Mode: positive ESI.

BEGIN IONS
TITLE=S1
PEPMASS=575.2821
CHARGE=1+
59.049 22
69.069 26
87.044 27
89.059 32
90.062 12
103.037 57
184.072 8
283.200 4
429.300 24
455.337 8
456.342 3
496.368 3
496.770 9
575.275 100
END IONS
By mass alone: 89.059 C4H9O2+, 87.044 C4H7O2+, 59.049 C3H7O+. Possible markers: 89.059 (polyethylene glycol unit). tR 2.6 min.

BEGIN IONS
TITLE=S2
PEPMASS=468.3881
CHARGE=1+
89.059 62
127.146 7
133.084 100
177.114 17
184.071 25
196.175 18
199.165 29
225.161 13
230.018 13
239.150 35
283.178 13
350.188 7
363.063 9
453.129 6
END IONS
Best ion formula, uncertain: C24H54NO7+. A better scan would help confirm this. Some main peaks are unassigned, so the spectrum may be mixed. tR 2.6 min.

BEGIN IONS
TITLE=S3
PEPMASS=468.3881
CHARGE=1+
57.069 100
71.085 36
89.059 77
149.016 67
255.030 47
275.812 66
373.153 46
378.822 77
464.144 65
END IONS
Best ion formula, uncertain: C24H54NO7+. A better scan would help confirm this. Some main peaks are unassigned, so the spectrum may be mixed. tR 2.6 min.

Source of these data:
Organism: Tunicata
MS platform: 6545 Q-TOF LC/MS
Preparation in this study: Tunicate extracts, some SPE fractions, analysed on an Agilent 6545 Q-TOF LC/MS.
Method: Agilent 6545 Q-TOF LC/MS
Material: tunicate
Project: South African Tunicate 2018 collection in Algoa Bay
